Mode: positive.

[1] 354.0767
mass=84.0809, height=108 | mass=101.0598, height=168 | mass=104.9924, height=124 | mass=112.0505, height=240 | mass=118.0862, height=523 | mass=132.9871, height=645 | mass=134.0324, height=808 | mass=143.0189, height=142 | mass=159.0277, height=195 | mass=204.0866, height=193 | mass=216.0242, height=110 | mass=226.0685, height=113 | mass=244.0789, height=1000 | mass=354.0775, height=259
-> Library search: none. Formula candidates: C10H16N3O11+, score 0.30. Small ions: 118.0862 C5H12NO2+, 84.0809 C5H10N+. Retention 19 s.

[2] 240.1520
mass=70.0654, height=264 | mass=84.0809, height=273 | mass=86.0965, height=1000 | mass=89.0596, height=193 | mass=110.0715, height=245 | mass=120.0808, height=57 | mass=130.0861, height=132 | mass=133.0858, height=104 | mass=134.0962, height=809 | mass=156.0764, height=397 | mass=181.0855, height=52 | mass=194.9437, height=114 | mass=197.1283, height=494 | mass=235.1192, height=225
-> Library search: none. No formula scored well. Small ions: 134.0962 C9H12N+, 120.0808 C8H10N+, 86.0965 C5H12N+, 84.0809 C5H10N+, 70.0654 C4H8N+. Possible markers: 86.0965 (leucine or isoleucine immonium), 84.0809 (lysine or pipecolate immonium), 70.0654 (proline immonium). Retention 90 s.

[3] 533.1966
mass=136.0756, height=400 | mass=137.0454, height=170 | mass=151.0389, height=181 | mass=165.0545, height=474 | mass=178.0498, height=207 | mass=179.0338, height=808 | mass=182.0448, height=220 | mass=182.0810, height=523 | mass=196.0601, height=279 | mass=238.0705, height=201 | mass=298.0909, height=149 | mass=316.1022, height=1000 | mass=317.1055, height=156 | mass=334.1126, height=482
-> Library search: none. Formula candidates: C22H33N2O13+, score 0.29. Retention 23 s.

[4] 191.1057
mass=93.0697, height=167 C7H9+ | mass=105.0695, height=189 C8H9+ | mass=107.0853, height=207 C8H11+ | mass=116.9661, height=268 | mass=121.1006, height=205 C9H13+ | mass=128.0191, height=343 | mass=133.0647, height=417 C9H9O+ | mass=139.9818, height=358 | mass=145.1012, height=393 C11H13+ | mass=146.0598, height=387 | mass=163.1115, height=806 C11H15O+ | mass=167.9768, height=1000 | mass=173.0957, height=375 C12H13O+ | mass=191.1062, height=752 C12H15O2+ (precursor)
-> Composition C12H15O2+; not identified further. Retention 180 s.

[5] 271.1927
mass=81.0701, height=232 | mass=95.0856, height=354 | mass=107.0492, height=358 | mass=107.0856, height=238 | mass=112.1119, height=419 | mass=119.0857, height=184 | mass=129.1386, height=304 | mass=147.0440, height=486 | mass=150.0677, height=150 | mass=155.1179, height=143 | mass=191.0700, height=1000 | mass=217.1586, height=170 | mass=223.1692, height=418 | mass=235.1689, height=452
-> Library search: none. No formula scored well. Small ions: 129.1386 C7H17N2+, 112.1119 C7H14N+, 107.0856 C8H11+, 95.0856 C7H11+, 81.0701 C6H9+. Retention 130 s.

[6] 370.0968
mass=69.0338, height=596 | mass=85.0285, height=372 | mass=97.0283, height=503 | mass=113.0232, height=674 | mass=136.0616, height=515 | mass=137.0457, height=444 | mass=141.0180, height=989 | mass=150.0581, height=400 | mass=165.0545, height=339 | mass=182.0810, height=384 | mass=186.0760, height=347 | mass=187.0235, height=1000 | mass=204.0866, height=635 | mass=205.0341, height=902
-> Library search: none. No formula scored well. Small ions: 113.0232 C5H5O3+, 85.0285 C4H5O2+, 69.0338 C4H5O+. Retention 21 s.

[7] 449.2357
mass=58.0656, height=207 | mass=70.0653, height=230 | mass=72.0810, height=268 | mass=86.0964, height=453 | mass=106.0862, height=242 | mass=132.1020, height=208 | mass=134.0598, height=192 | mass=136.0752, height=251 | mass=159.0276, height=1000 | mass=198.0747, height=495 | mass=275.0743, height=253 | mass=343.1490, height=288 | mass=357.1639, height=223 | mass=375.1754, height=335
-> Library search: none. No formula scored well. Small ions: 106.0862 C4H12NO2+, 86.0964 C5H12N+, 72.0810 C4H10N+, 70.0653 C4H8N+, 58.0656 C3H8N+. Possible markers: 86.0964 (leucine or isoleucine immonium), 70.0653 (proline immonium). Retention 24 s.

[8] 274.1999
mass=70.0654, height=67 C4H8N+ | mass=84.0808, height=44 C5H10N+ | mass=84.9599, height=49 | mass=86.0964, height=60 C5H12N+ | mass=119.0854, height=43 C9H11+ | mass=202.0858, height=69 | mass=212.1647, height=67 C12H22NO2+ | mass=220.1694, height=42 C14H22NO+ | mass=232.9285, height=142 | mass=238.1797, height=113 C14H24NO2+ | mass=250.9386, height=65 | mass=256.1908, height=449 C14H26NO3+ | mass=257.1938, height=69 | mass=274.2009, height=1000 C14H28NO4+ (precursor)
-> Likely formula C14H27NO4 ([M+H]+, ion C14H28NO4+). Retention 125 s.

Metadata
Sample origin: Mus musculus
MS platform: Q Exactive
Sample: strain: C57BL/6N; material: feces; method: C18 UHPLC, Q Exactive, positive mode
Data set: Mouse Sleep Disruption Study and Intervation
